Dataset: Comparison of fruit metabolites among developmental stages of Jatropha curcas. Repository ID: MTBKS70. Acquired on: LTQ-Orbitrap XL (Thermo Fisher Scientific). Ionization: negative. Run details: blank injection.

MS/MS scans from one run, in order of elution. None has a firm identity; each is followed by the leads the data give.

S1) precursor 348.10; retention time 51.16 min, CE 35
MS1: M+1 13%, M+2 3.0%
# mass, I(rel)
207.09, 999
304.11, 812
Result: [M-H]- of C16H19N3O4S; probably Ampicillin, CC1(C)SC2C(NC(=O)C(N)c3ccccc3)C(=O)N2C1C(=O)O or a near isomer. This scan alone may not settle the call. (p = 0.75).
Structure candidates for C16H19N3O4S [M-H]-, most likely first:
- Ampicillin, CC1(C)SC2C(NC(=O)C(N)c3ccccc3)C(=O)N2C1C(=O)O: 0.16
- something else: 0.84

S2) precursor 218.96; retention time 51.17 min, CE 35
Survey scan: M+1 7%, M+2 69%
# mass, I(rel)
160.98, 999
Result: Best ion formula, uncertain: C8H5Cl2O3-.

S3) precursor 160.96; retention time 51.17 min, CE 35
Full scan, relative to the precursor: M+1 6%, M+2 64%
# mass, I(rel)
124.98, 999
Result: Best ion formula, uncertain: C6H3Cl2O-. May be an in-source fragment. (p = 0.77)

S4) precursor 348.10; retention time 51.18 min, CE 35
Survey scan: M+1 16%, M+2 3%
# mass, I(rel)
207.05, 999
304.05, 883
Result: Tentatively Ampicillin, CC1(C)SC2C(NC(=O)C(N)c3ccccc3)C(=O)N2C1C(=O)O or a related isomer (C16H19N3O4S, [M-H]-). This scan alone may not settle the call. (p = 0.56).
Structure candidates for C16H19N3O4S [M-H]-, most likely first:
- Ampicillin, CC1(C)SC2C(NC(=O)C(N)c3ccccc3)C(=O)N2C1C(=O)O: 0.56
- CC1(C)SC2CN(NC(=O)Cc3ccccc3)C(=O)N2C1C(=O)O: 0.06
- Penicillin T, CC1(C)SC2C(NC(=O)Cc3ccc(N)cc3)C(=O)N2C1C(=O)O: 0.06
- cephradine, CC1=C(C(=O)O)N2C(=O)C(NC(=O)C(N)C3=CCC=CC3)C2SC1: 0.04
- something else: 0.28

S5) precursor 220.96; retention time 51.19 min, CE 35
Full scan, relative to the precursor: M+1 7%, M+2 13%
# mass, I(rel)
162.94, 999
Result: Best ion formula, uncertain: C8H5Cl2O3-. What was isolated is the M+2 isotope of that ion.

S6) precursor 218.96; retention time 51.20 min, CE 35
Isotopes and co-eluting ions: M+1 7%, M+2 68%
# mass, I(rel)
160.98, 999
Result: Best ion formula, uncertain: C8H5Cl2O3-. This scan alone may not settle the call.

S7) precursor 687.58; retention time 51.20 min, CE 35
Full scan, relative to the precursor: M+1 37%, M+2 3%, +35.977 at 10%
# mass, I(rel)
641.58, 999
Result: Likely inorganic or metal-containing ion. This scan alone may not settle the call. (p = 0.78)

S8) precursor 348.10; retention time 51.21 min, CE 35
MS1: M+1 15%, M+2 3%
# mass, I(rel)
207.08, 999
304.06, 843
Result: [M-H]- of C16H19N3O4S; probably Ampicillin, CC1(C)SC2C(NC(=O)C(N)c3ccccc3)C(=O)N2C1C(=O)O or a near isomer. This scan alone may not settle the call. (p = 0.75).
Structure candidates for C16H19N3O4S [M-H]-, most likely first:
- Ampicillin, CC1(C)SC2C(NC(=O)C(N)c3ccccc3)C(=O)N2C1C(=O)O: 0.16
- something else: 0.84

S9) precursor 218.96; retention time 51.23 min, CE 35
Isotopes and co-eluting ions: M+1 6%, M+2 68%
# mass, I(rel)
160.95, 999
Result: Best ion formula, uncertain: C8H5Cl2O3-.

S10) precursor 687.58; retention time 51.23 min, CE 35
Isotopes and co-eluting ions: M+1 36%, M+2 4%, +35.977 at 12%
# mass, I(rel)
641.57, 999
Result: Likely inorganic or metal-containing ion. This scan alone may not settle the call. (p = 0.78)

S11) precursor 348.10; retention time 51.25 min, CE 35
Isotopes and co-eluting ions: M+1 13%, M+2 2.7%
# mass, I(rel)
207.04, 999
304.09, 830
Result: Tentatively Ampicillin, CC1(C)SC2C(NC(=O)C(N)c3ccccc3)C(=O)N2C1C(=O)O or a related isomer (C16H19N3O4S, [M-H]-). This scan alone may not settle the call. (p = 0.56).
Structure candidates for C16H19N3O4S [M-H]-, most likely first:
- Ampicillin, CC1(C)SC2C(NC(=O)C(N)c3ccccc3)C(=O)N2C1C(=O)O: 0.56
- CC1(C)SC2CN(NC(=O)Cc3ccccc3)C(=O)N2C1C(=O)O: 0.06
- Penicillin T, CC1(C)SC2C(NC(=O)Cc3ccc(N)cc3)C(=O)N2C1C(=O)O: 0.06
- cephradine, CC1=C(C(=O)O)N2C(=O)C(NC(=O)C(N)C3=CCC=CC3)C2SC1: 0.04
- something else: 0.28

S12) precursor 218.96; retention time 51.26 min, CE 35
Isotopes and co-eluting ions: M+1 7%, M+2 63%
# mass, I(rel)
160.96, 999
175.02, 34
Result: Tentatively 2,4-Dichlorophenoxyacetic acid, O=C(O)COc1ccc(Cl)cc1Cl or a related isomer (C8H6Cl2O3, [M-H]-). (p = 0.66).
Structure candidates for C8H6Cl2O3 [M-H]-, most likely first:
- 2,4-Dichlorophenoxyacetic acid, O=C(O)COc1ccc(Cl)cc1Cl: 0.31
- something else: 0.69

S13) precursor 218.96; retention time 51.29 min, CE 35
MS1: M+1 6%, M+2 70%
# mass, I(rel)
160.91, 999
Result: Best ion formula, uncertain: C8H5Cl2O3-.

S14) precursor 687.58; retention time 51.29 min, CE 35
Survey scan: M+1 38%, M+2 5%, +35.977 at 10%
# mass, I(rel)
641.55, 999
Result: Likely inorganic or metal-containing ion. This scan alone may not settle the call. (p = 0.78)

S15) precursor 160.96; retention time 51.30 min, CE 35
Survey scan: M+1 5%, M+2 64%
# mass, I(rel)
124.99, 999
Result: Best ion formula, uncertain: C6H3Cl2O-. This scan alone may not settle the call.

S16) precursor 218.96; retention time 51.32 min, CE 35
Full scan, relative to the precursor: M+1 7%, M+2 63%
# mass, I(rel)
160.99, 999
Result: Best ion formula, uncertain: C8H5Cl2O3-.

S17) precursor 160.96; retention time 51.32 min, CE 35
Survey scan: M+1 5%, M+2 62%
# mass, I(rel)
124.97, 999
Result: Best ion formula, uncertain: C6H3Cl2O-. This scan alone may not settle the call.

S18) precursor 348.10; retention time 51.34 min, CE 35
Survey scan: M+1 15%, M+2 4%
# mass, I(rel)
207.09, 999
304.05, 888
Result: [M-H]- of C16H19N3O4S; probably Ampicillin, CC1(C)SC2C(NC(=O)C(N)c3ccccc3)C(=O)N2C1C(=O)O or a near isomer. This scan alone may not settle the call. (p = 0.75).
Structure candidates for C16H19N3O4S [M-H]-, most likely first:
- Ampicillin, CC1(C)SC2C(NC(=O)C(N)c3ccccc3)C(=O)N2C1C(=O)O: 0.16
- something else: 0.84

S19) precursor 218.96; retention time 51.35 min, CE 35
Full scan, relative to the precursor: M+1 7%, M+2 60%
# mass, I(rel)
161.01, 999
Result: Ion formula C8H5Cl2O3-; adduct and structure open. This scan alone may not settle the call.

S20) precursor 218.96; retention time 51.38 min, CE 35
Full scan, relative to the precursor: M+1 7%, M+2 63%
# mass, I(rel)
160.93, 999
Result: Ion formula C8H5Cl2O3-; adduct and structure open. This scan alone may not settle the call.

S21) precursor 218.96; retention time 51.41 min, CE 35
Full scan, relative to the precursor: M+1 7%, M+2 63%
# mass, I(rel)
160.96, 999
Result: Ion formula C8H5Cl2O3-; adduct and structure open. This scan alone may not settle the call.

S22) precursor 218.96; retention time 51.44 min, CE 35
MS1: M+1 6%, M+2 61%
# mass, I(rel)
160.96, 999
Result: Ion formula C8H5Cl2O3-; adduct and structure open. This scan alone may not settle the call.

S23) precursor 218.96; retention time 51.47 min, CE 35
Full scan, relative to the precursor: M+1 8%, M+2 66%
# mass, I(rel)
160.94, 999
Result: Best ion formula, uncertain: C8H5Cl2O3-. This scan alone may not settle the call.

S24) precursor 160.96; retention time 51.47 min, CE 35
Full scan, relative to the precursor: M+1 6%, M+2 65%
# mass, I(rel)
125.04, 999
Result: Best ion formula, uncertain: C6H3Cl2O-. This scan alone may not settle the call.

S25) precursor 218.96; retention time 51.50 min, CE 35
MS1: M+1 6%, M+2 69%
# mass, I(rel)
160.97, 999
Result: Ion formula C8H5Cl2O3-; adduct and structure open. This scan alone may not settle the call.
